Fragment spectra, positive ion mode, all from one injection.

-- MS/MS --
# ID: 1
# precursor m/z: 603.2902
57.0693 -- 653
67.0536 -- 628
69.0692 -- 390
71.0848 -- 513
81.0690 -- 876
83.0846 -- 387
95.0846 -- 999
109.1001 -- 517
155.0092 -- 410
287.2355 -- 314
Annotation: Tentative composition C27H49NaO11P+. This ion alone may not settle the call. (p = 0.61). It comes off at 17.0 min.
Peaks:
  57.0693 = C4H9+
  67.0536 = C5H7+
  69.0692 = C5H9+
  71.0848 = C5H11+
  81.0690 = C6H9+
  83.0846 = C6H11+
  95.0846 = C7H11+
  109.1001 = C8H13+
  287.2355 = C20H31O+

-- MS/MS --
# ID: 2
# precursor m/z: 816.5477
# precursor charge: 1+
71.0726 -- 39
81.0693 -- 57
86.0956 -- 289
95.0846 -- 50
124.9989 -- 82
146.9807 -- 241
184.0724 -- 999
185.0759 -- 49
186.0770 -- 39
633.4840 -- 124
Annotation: Tentative composition C45H80NNaO8P+. Class: Glycerophospholipids. A better scan would help confirm this. (p = 0.90). It comes off at 17.1 min.
Peaks:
  81.0693 = C6H9+
  86.0956 = C5H12N+
  95.0846 = C7H11+
  146.9807 = C2H5NaO4P+
  633.4840 = C42H65O4+ (C3H15NNaO4P lost)

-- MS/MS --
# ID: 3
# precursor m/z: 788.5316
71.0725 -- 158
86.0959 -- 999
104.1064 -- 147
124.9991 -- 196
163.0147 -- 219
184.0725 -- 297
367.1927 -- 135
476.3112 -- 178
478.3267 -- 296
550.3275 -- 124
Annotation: By mass alone: 104.1064 C5H14NO+, 86.0959 C5H12N+. It comes off at 17.2 min.

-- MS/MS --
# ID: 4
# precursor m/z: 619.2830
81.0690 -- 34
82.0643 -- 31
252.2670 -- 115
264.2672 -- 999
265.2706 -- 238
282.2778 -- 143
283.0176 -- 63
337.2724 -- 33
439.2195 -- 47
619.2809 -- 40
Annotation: Tentative formulas, best first: C31H43N2O11+ (78% of fragment height). It comes off at 17.2 min.

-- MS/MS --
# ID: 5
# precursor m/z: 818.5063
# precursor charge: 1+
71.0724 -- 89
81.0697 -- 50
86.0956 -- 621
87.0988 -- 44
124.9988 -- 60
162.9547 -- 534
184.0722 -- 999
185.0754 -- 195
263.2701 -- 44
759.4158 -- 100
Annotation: A weak lead: PC 36:5, C44H78NO8P, [M+K]+. This ion alone may not settle the call. (p = 0.55). It comes off at 16.7 min.
Peaks:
  81.0697 = C6H9+
  86.0956 = C5H12N+
  162.9547 = C2H5KO4P+

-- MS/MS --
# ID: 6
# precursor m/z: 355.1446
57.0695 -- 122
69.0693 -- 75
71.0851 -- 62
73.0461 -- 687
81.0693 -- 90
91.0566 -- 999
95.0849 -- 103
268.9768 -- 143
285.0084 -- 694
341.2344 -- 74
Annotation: Likely siloxane background ion. (p = 0.95). It comes off at 16.5 min.

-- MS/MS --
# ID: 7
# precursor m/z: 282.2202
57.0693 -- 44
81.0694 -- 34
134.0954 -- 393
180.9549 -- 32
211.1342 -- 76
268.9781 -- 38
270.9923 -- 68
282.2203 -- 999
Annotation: [M+H]+ of C20H27N, probably DBDPA, CC(C)(C)c1ccc(Nc2ccc(C(C)(C)C)cc2)cc1. Class: Benzene and substituted derivatives. (p = 0.72). It comes off at 16.8 min.
Peaks:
  57.0693 = C4H9+ from *C(C)(C)C
  81.0694 = C6H9+
  134.0954 = C9H12N+ (C11H16 lost)
  211.1342 = C15H17N+•
  282.2203 = precursor
Structure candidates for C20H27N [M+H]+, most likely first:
  DBDPA, CC(C)(C)c1ccc(Nc2ccc(C(C)(C)C)cc2)cc1 (0.72)
  not listed (0.28)

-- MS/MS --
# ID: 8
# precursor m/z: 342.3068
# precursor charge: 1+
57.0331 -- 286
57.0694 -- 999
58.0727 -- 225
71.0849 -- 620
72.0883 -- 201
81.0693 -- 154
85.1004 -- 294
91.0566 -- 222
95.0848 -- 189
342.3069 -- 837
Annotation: Likely the lipid MG 18:0 (C21H42O4, [M+H-H2O]+). The selected precursor is its M+1 isotope peak. (p = 0.79). It comes off at 16.5 min.

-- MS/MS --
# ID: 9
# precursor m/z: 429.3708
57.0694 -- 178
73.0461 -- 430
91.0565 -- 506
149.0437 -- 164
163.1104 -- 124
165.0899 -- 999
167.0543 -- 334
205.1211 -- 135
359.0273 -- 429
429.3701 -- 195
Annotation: Tentative composition C29H49O2+. Much of the strong signal is not assigned to this ion. It comes off at 17.0 min.

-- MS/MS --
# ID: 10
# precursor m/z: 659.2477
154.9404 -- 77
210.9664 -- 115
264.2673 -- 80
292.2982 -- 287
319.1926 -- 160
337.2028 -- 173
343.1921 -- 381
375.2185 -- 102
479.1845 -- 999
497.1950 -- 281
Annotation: Neutral losses: C6H10O5 to 497.1950, C6H12O6 to 479.1845. It comes off at 17.0 min.

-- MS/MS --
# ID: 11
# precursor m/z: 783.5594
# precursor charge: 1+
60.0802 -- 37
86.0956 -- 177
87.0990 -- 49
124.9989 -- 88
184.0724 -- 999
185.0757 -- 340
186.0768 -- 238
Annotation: Tentative composition C41H81N2NaO8P+. This ion alone may not settle the call. (p = 0.74). It comes off at 16.4 min.
Peaks:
  86.0956 = C5H12N+

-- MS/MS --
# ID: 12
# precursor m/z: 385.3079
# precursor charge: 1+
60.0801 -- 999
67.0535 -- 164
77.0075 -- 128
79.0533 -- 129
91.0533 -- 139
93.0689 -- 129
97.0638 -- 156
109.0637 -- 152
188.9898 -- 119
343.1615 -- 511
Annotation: By mass alone: 109.0637 C7H9O+, 97.0638 C6H9O+, 93.0689 C7H9+, 91.0533 C7H7+, 79.0533 C6H7+, 67.0535 C5H7+, 60.0801 C3H10N+. It comes off at 16.5 min.

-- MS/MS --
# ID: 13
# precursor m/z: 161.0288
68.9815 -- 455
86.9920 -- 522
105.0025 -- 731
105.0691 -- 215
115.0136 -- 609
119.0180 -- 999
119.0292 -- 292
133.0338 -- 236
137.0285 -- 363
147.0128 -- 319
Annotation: Neutral losses: CO to 133.0338, C2H2O to 119.0180. It comes off at 17.2 min.

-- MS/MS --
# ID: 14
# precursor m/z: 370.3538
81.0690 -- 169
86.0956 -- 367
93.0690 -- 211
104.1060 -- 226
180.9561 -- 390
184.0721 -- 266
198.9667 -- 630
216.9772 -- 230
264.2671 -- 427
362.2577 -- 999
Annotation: By mass alone: 104.1060 C5H14NO+, 93.0690 C7H9+, 86.0956 C5H12N+, 81.0690 C6H9+. It comes off at 16.8 min.

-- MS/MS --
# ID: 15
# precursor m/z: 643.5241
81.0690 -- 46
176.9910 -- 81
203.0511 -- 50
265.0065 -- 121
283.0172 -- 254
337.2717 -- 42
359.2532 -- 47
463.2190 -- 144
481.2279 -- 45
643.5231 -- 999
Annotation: Tentative composition C39H72NaO5+. A better scan would help confirm this. It comes off at 17.1 min.

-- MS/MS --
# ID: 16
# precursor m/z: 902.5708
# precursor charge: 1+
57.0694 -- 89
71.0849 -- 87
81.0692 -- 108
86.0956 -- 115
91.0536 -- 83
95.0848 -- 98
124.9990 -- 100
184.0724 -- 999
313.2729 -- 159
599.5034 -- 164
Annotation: Tentative composition C45H86NNaO13P+. This ion alone may not settle the call. (p = 0.86). It comes off at 17.0 min.
Peaks:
  57.0694 = C4H9+
  71.0849 = C5H11+
  81.0692 = C6H9+
  86.0956 = C5H12N+
  91.0536 = C7H7+
  95.0848 = C7H11+
  313.2729 = C22H35N+•

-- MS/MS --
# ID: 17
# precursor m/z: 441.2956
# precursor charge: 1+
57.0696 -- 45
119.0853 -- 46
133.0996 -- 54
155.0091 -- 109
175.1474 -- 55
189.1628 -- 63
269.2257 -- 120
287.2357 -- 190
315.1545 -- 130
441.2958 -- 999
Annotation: C26H42NaO4+; most likely C26H42O4 as [M+Na]+. No structure assigned. Class: Benzene and substituted derivatives. A better scan would help confirm this. (p = 0.76). It comes off at 17.1 min.
Peaks:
  57.0696 = C4H9+
  119.0853 = C9H11+
  133.0996 = C10H13+
  175.1474 = C13H19+
  189.1628 = C14H21+
  287.2357 = C20H31O+ (C6H11NaO3 lost)
  315.1545 = C17H24NaO4+ (C9H18 lost)
  441.2958 = precursor
Structure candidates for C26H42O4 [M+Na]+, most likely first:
  Diisononyl phthalate, CC(C)CCCCCCOC(=O)c1ccccc1C(=O)OCCCCCCC(C)C (0.29)
  bis(2-ethylheptyl) benzene-1,2-dicarboxylate, CCCCCC(CC)COC(=O)c1ccccc1C(=O)OCC(CC)CCCCC (0.03)
  bis(2,5-dimethylheptyl) benzene-1,2-dicarboxylate, CCC(C)CCC(C)COC(=O)c1ccccc1C(=O)OCC(C)CCC(C)CC (0.03)
  Bis(3,5,5-trimethylhexyl) phthalate, CC(CCOC(=O)c1ccccc1C(=O)OCCC(C)CC(C)(C)C)CC(C)(C)C (0.03)
  not listed (0.62)

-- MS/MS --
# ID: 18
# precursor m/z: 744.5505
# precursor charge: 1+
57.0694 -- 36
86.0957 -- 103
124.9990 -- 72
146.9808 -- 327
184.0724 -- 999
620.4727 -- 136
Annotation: C41H79NO8P+; most likely C41H78NO8P as [M+H]+. No structure assigned. Class: Glycerophospholipids. (p = 0.90). It comes off at 16.7 min.
Peaks:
  86.0957 = C5H12N+
  124.9990 = C2H6O4P+
  184.0724 = C5H15NO4P+

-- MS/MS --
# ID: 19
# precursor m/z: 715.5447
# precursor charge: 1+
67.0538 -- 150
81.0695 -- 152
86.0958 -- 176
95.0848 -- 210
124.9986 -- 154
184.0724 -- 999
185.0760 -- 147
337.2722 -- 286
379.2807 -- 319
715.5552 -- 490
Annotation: By mass alone: 95.0848 C7H11+, 86.0958 C5H12N+, 81.0695 C6H9+, 67.0538 C5H7+. It comes off at 17.1 min.

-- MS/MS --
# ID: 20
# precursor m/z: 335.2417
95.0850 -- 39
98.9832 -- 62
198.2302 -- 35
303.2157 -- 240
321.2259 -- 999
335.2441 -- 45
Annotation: Neutral losses: CH4O to 303.2157. Tentative formulas, best first: C17H35O6+ (49% of fragment height). It comes off at 17.0 min.

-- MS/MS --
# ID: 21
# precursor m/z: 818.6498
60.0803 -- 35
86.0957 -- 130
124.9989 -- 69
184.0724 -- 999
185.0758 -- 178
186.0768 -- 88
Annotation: Likely the lipid PC 38:1 (C46H90NO8P, [M+H]+). The selected precursor is its M+2 isotope peak. (p = 0.82). It comes off at 16.5 min.

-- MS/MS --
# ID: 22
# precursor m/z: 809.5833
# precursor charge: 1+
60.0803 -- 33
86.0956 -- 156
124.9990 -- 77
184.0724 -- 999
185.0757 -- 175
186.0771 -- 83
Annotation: Tentative composition C46H83NO8P+. Class: Glycerophospholipids. The selected precursor is its M+1 isotope peak. (p = 0.77). It comes off at 17.1 min.

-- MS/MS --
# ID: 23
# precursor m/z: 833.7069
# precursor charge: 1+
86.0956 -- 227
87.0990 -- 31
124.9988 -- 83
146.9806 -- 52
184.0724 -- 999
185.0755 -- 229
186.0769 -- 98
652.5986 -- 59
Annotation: C47H98N2O7P+; most likely C47H97N2O7P as [M+H]+. No structure assigned. (p = 0.85). It comes off at 17.0 min.
Peaks:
  86.0956 = C5H12N+
  124.9988 = C2H6O4P+
  184.0724 = C5H15NO4P+
  652.5986 = C44H78NO2+ (C3H20NO5P lost)

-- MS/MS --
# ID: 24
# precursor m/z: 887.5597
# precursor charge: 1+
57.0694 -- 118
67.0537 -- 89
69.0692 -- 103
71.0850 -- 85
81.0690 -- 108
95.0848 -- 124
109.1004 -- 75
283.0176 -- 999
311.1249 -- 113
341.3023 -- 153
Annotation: Tentative composition C47H84O13P+. This ion alone may not settle the call. It comes off at 16.4 min.

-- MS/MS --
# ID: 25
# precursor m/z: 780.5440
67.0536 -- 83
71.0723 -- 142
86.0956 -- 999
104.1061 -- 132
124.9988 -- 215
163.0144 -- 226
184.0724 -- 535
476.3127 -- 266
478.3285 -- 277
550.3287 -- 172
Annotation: By mass alone: 104.1061 C5H14NO+, 86.0956 C5H12N+, 67.0536 C5H7+. It comes off at 17.2 min.

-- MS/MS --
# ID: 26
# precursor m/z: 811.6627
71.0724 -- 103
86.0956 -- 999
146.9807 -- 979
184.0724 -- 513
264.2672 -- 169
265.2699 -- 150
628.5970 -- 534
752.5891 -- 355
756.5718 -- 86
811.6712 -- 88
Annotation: Likely the lipid SM 42:3;O2 (C47H91N2O6P, [M+H]+). A better scan would help confirm this. (p = 0.73). It comes off at 17.2 min.
Peaks:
  86.0956 = C5H12N+
  184.0724 = C5H15NO4P+
  264.2672 = C18H34N+
  628.5970 = C42H78NO2+ (C5H14NO4P lost)
  752.5891 = C44H83NO6P+ (C3H9N lost)
  811.6712 = precursor

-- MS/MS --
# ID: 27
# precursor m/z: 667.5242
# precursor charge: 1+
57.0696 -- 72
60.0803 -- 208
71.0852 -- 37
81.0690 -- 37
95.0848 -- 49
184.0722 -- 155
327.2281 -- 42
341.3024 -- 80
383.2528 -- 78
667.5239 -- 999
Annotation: By mass alone: 95.0848 C7H11+, 81.0690 C6H9+, 71.0852 C5H11+, 60.0803 C3H10N+, 57.0696 C4H9+. It comes off at 16.5 min.

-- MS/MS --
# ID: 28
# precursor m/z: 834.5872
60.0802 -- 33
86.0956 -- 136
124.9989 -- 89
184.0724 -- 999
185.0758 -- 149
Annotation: Likely the lipid PC 40:7 (C48H82NO8P, [M+H]+). The selected precursor is its M+2 isotope peak. (p = 0.76). It comes off at 17.0 min.

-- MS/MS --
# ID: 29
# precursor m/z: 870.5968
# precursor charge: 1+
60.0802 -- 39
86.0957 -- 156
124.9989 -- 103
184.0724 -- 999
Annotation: Tentative composition C51H85NO8P+. (p = 0.89). It comes off at 16.6 min.
Peaks:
  86.0957 = C5H12N+
  124.9989 = C2H6O4P+
  184.0724 = C5H15NO4P+

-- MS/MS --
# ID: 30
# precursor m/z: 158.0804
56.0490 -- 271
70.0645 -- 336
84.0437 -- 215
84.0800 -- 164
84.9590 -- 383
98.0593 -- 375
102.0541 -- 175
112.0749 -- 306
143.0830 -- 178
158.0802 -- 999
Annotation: C7H12NO3+; most likely C7H11NO3 as [M+H]+. No structure assigned. (p = 0.71). It comes off at 17.2 min.
Peaks:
  56.0490 = C3H6N+ (C4H6O3 lost)
  70.0645 = C4H8N+ (C3H4O3 lost)
  84.0437 = C4H6NO+ (C3H6O2 lost)
  84.0800 = C5H10N+ (C2H2O3 lost)
  98.0593 = C5H8NO+ (C2H4O2 lost)
  102.0541 = C4H8NO2+ (C3H4O lost)
  112.0749 = C6H10NO+ (CH2O2 lost)
  158.0802 = precursor

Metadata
Source: Homo sapiens
Instrument: Orbitrap Fusion Lumos
Study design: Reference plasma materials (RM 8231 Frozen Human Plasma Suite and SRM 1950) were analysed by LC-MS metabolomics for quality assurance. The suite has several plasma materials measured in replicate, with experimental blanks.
Extract: cold ethanol protein precipitation
Material: plasma (NIST RM 8231 suite)
Group: suite 1 material A
Method: C18 HSS T3, positive mode
Study: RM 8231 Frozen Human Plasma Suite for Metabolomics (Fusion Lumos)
